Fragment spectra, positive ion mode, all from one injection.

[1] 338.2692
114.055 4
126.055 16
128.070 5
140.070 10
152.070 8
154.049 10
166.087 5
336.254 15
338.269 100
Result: Assigned ions: 140.070 C7H10NO2+, 126.055 C6H8NO2+. [M+H]+ of C20H35NO3; probably CCCCCCCCCCCCCC(=O)c1c(O)c(C)n(C)c1O or a near isomer. Confidence 0.75. Elutes at 3.1 min.
Possible structures for C20H35NO3 [M+H]+ (probability): CCCCCCCCCCCCCC(=O)c1c(O)c(C)n(C)c1O 0.19 | CC(C)CCCCCCCCCCC(O)=C1C(=O)C(C)N(C)C1=O (in silico) 0.07 | 3-(1-hydroxypentadecylidene)-1-methylpyrrolidine-2,4-dione, CCCCCCCCCCCCCCC(O)=C1C(=O)CN(C)C1=O 0.05 | CCC(C)CCCCCCCCCCC(O)=C1C(=O)CN(C)C1=O 0.04 | other 0.65

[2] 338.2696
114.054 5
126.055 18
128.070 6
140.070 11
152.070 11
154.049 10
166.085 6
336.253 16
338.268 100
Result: Fragments: 140.070 C7H10NO2+, 126.055 C6H8NO2+. [M+H]+ of C20H35NO3; probably CCCCCCCCCCCCCC(=O)c1c(O)c(C)n(C)c1O or a near isomer. Confidence 0.75. Elutes at 4.2 min.
Possible structures for C20H35NO3 [M+H]+ (probability): CCCCCCCCCCCCCC(=O)c1c(O)c(C)n(C)c1O 0.19 | CC(C)CCCCCCCCCCC(O)=C1C(=O)C(C)N(C)C1=O (in silico) 0.07 | 3-(1-hydroxypentadecylidene)-1-methylpyrrolidine-2,4-dione, CCCCCCCCCCCCCCC(O)=C1C(=O)CN(C)C1=O 0.05 | CCC(C)CCCCCCCCCCC(O)=C1C(=O)CN(C)C1=O 0.04 | other 0.65

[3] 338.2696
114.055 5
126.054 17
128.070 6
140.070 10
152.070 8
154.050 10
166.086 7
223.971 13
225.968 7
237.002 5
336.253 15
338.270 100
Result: Fragments: 154.050 C7H8NO3+, 152.070 C8H10NO2+, 140.070 C7H10NO2+, 126.054 C6H8NO2+. [M+H]+ of C20H35NO3; probably CCCCCCCCCCCCCC(=O)c1c(O)c(C)n(C)c1O or a near isomer. Confidence 0.73. Elutes at 4.8 min.
Possible structures for C20H35NO3 [M+H]+ (probability): CCCCCCCCCCCCCC(=O)c1c(O)c(C)n(C)c1O 0.18 | CC(C)CCCCCCCCCCC(O)=C1C(=O)C(C)N(C)C1=O (in silico) 0.07 | 3-(1-hydroxypentadecylidene)-1-methylpyrrolidine-2,4-dione, CCCCCCCCCCCCCCC(O)=C1C(=O)CN(C)C1=O 0.05 | CCC(C)CCCCCCCCCCC(O)=C1C(=O)CN(C)C1=O 0.04 | other 0.66

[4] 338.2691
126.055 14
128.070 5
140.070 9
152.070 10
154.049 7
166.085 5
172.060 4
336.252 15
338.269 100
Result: Fragments: 166.085 C9H12NO2+, 154.049 C7H8NO3+, 152.070 C8H10NO2+, 140.070 C7H10NO2+, 128.070 C6H10NO2+, 126.055 C6H8NO2+. Ion formula C20H36NO3+; adduct and structure open. Confidence 1.00. Elutes at 5.3 min.

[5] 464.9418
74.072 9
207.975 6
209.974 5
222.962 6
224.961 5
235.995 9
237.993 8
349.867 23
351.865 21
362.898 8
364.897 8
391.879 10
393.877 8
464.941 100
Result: Reads as inorganic or metal-containing ion. Confidence 0.80. Elutes at 5.7 min.

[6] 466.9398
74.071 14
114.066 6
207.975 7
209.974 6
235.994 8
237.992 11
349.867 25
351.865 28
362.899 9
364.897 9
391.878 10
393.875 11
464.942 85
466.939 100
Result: Reads as inorganic or metal-containing ion. Confidence 0.80. Elutes at 5.8 min.

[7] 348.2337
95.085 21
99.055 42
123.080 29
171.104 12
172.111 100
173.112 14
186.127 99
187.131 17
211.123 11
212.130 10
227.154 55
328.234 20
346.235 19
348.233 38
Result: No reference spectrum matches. No confident formula. By mass alone: 172.111 C12H14N+, 123.080 C8H11O+, 99.055 C4H7N2O+, 95.085 C7H11+. Elutes at 6.3 min.

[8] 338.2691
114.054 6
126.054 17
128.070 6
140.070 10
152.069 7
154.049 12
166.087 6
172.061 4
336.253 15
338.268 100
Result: Assigned ions: 154.049 C7H8NO3+, 152.069 C8H10NO2+, 140.070 C7H10NO2+, 126.054 C6H8NO2+. [M+H]+ of C20H35NO3; probably CCCCCCCCCCCCCC(=O)c1c(O)c(C)n(C)c1O or a near isomer. Confidence 0.75. Elutes at 6.4 min.
Possible structures for C20H35NO3 [M+H]+ (probability): CCCCCCCCCCCCCC(=O)c1c(O)c(C)n(C)c1O 0.19 | CC(C)CCCCCCCCCCC(O)=C1C(=O)C(C)N(C)C1=O (in silico) 0.07 | 3-(1-hydroxypentadecylidene)-1-methylpyrrolidine-2,4-dione, CCCCCCCCCCCCCCC(O)=C1C(=O)CN(C)C1=O 0.05 | CCC(C)CCCCCCCCCCC(O)=C1C(=O)CN(C)C1=O 0.04 | other 0.65

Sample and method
Source: Dictyonella (sponge)
Material: frozen sponge tissue
Method: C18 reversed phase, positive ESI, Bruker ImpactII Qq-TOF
Setting: Solomon Islands
Extract: dichloromethane-methanol (1:1)
Dataset: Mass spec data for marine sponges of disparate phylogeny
